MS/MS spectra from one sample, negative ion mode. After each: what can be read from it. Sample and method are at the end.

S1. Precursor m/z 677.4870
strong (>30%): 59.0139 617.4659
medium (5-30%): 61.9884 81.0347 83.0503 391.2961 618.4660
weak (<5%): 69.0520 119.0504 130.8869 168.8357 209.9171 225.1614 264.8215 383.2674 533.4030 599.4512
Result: Losses from the precursor: C2H4O2 to 617.4659. Low-mass fragments fit 83.0503 C5H7O-, 81.0347 C5H5O-, 59.0139 C2H3O2-. Collision energy 27.5.

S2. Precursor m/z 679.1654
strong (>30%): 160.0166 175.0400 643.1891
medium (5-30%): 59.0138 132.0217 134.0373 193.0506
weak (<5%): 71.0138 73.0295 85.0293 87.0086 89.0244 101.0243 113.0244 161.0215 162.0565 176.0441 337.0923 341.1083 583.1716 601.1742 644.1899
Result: Fragment formulas: 643.1891 C28H35O17-, 193.0506 C10H9O4-, 175.0400 C10H7O3-, 59.0138 C2H3O2-. Ion C28H36ClO17-, likely [M+Cl]- of C28H36O17; structure open. (p = 0.74). Collision energy 27.5.

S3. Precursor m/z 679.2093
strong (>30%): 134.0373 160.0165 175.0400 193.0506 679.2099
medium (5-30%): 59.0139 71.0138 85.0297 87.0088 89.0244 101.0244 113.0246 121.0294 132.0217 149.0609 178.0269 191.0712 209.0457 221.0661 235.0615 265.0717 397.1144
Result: Peaks explained: 193.0506 C10H9O4-, 175.0400 C10H7O3-, 71.0138 C3H3O2-, 59.0139 C2H3O2-. Tentatively COc1cc(C=CC(=O)OC2OC(CO)C(O)C(O)C2OC2OC(COC3OC(CO)C(O)C(O)C3O)C(O)C(O)C2O)ccc1O or a related isomer (C28H40O19, [M-H]-). (p = 0.52). Collision energy 27.5.

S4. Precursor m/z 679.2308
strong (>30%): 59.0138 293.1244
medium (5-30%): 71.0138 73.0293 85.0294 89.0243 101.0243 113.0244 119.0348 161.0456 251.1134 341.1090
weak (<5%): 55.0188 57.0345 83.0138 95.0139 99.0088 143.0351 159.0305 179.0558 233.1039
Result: Peaks explained: 293.1244 C12H21O8-, 251.1134 C10H19O7-, 59.0138 C2H3O2-. Ion formula probably C25H43O21-. (p = 0.65). Collision energy 27.5.

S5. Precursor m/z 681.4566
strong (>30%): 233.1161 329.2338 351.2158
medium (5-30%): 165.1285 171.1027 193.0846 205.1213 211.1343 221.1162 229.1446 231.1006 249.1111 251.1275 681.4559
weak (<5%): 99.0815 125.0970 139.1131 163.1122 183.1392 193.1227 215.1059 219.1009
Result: Low-mass fragments fit 171.1027 C9H15O3-, 165.1285 C11H17O-. Collision energy 27.5.

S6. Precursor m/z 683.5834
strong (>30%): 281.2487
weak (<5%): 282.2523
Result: Ion formula probably C41H79O7-. Collision energy 27.5.

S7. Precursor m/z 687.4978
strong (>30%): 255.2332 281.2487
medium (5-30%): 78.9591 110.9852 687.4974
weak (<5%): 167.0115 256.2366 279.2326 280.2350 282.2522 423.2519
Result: Peaks explained: 281.2487 C18H33O2-, 255.2332 C16H31O2-, 110.9852 CH4O4P-, 78.9591 O3P-. Tentatively CCCCCCC=CCCCCCCCCCC(=O)OC(COC(=O)CCCCCCCCCCCCCCC)COP(=O)(O)OC or a related isomer (C38H73O8P, [M-H]-). Likely class: Glycerophospholipids. (p = 0.58). Collision energy 27.5.
Ranked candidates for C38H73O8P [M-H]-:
CCCCCCC=CCCCCCCCCCC(=O)OC(COC(=O)CCCCCCCCCCCCCCC)COP(=O)(O)OC: 58%
CCCCCCCCC=CCCCCCCCC(=O)OCC(COP(=O)(O)OC)OC(=O)CCCCCCCCCCCCCCC (in silico): 5%
something else: 37%

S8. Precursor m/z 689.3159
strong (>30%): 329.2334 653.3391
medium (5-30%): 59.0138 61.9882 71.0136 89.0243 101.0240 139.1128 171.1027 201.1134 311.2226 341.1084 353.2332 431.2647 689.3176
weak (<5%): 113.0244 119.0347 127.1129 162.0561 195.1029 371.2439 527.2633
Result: Losses from the precursor: HCl to 653.3391. Low-mass fragments fit 171.1027 C9H15O3-, 139.1128 C9H15O-, 89.0243 C3H5O3-, 71.0136 C3H3O2-, 59.0138 C2H3O2-. Often a marker: 89.0243 (lactate); isomers are possible. Collision energy 27.5.

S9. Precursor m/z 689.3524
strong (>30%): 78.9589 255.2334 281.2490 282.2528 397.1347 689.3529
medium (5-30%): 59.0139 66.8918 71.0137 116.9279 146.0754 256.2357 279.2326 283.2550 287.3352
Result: Low-mass fragments fit 71.0137 C3H3O2-, 59.0139 C2H3O2-. Collision energy 27.5.

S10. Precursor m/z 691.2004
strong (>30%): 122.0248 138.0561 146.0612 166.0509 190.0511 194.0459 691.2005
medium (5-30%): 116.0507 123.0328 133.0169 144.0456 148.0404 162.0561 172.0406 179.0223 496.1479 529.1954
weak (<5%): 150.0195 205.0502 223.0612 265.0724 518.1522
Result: Low-mass fragments fit 138.0561 C7H8NO2-, 116.0507 C8H6N-. Collision energy 27.5.

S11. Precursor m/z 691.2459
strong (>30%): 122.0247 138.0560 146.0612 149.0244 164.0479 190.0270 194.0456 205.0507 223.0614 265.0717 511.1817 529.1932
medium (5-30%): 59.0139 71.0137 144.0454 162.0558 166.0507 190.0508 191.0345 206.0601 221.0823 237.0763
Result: Losses from the precursor: C6H10O5 to 529.1932, C6H12O6 to 511.1817. Low-mass fragments fit 138.0560 C7H8NO2-, 71.0137 C3H3O2-, 59.0139 C2H3O2-. Collision energy 27.5.

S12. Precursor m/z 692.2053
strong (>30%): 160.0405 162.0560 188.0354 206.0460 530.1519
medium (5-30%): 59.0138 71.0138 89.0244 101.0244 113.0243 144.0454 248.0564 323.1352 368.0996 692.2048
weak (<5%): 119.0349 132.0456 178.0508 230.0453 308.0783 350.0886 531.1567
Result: Losses from the precursor: C6H10O5 to 530.1519. Low-mass fragments fit 113.0243 C5H5O3-, 101.0244 C4H5O3-, 89.0244 C3H5O3-, 71.0138 C3H3O2-, 59.0138 C2H3O2-. Collision energy 27.5.

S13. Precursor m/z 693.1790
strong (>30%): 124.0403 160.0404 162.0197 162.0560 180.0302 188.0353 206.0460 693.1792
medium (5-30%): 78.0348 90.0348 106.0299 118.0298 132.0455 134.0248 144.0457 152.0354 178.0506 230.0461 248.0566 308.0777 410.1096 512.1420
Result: Ranked ion formulas (unconfirmed): C30H33N2O17-, score 0.47. Low-mass fragments fit 124.0403 C6H6NO2-, 90.0348 C6H4N-, 78.0348 C5H4N-. Collision energy 27.5.

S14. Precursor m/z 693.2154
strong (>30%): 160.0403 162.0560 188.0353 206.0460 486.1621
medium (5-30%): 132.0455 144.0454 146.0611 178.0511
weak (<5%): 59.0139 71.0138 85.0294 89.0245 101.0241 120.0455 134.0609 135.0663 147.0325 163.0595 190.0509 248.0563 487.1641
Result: Ranked ion formulas (unconfirmed): C31H37N2O16-, score 0.36. Collision energy 27.5.

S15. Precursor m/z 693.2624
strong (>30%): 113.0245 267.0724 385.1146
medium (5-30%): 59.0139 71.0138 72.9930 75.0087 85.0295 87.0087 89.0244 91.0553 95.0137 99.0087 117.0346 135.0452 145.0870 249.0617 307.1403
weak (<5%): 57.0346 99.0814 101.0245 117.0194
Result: Ranked ion formulas (unconfirmed): C30H45O18-, score 0.61. Low-mass fragments fit 113.0245 C5H5O3-, 91.0553 C7H7-, 85.0295 C4H5O2-, 71.0138 C3H3O2-, 59.0139 C2H3O2-. Often a marker: 113.0245 (hexuronic acid or hexose fragment); isomers are possible. Collision energy 27.5.

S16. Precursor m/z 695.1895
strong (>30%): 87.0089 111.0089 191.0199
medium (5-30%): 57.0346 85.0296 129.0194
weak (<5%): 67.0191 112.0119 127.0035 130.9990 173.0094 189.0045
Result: Ranked ion formulas (unconfirmed): C24H39O23-, score 0.84. Low-mass fragments fit 129.0194 C5H5O4-, 111.0089 C5H3O3-, 87.0089 C3H3O3-, 85.0296 C4H5O2-, 57.0346 C3H5O-. Collision energy 27.5.

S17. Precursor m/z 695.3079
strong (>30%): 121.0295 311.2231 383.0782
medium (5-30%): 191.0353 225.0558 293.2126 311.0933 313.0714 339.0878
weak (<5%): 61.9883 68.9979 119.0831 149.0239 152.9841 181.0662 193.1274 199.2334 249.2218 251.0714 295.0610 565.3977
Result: Ranked ion formulas (unconfirmed): C39H43N4O8-, score 0.13. Collision energy 27.5.

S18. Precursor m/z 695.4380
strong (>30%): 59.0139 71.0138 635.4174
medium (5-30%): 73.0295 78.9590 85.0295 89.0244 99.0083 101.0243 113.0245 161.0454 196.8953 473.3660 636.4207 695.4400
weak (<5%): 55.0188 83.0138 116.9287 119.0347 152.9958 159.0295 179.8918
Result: Fragment formulas: 635.4174 C36H59O9-, 101.0243 C4H5O3-, 89.0244 C3H5O3-, 85.0295 C4H5O2-, 71.0138 C3H3O2-, 59.0139 C2H3O2-. Ion formula probably C38H63O11-. (p = 0.80). Collision energy 27.5.

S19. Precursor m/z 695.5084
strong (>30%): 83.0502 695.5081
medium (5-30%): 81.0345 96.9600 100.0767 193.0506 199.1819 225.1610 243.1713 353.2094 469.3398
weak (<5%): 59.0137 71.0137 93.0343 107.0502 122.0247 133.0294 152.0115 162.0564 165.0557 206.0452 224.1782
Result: Low-mass fragments fit 100.0767 C5H10NO-, 83.0502 C5H7O-, 81.0345 C5H5O-. Collision energy 27.5.

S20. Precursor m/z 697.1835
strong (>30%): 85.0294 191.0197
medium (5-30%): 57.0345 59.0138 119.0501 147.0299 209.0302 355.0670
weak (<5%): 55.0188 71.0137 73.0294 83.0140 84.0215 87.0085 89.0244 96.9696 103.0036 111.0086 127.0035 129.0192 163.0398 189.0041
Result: Ranked ion formulas (unconfirmed): C27H37O21-, score 0.80; C38H34O11P-, score 0.14. The first would be C27H38O21 as [M-H]-. Low-mass fragments fit 147.0299 C5H7O5-, 85.0294 C4H5O2-, 59.0138 C2H3O2-, 57.0345 C3H5O-. Collision energy 27.5.

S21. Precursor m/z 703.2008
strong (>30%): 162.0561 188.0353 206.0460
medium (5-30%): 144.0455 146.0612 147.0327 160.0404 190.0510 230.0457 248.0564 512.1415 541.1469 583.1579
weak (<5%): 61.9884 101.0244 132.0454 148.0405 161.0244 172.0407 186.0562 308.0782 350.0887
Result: Ranked ion formulas (unconfirmed): C32H35N2O16-, score 0.13. Losses from the precursor: C6H10O5 to 541.1469. Collision energy 27.5.

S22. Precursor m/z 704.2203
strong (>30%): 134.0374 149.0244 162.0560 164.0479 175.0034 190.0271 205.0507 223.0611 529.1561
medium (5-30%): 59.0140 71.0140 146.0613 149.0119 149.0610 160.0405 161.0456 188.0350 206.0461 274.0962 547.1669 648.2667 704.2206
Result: Fragment formulas: 223.0611 C11H11O5-, 205.0507 C11H9O4-. Ion formula probably C33H38NO16-. (p = 0.55). Collision energy 27.5.

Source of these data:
Study organism: Zea mays
MS platform: Q Exactive
Study: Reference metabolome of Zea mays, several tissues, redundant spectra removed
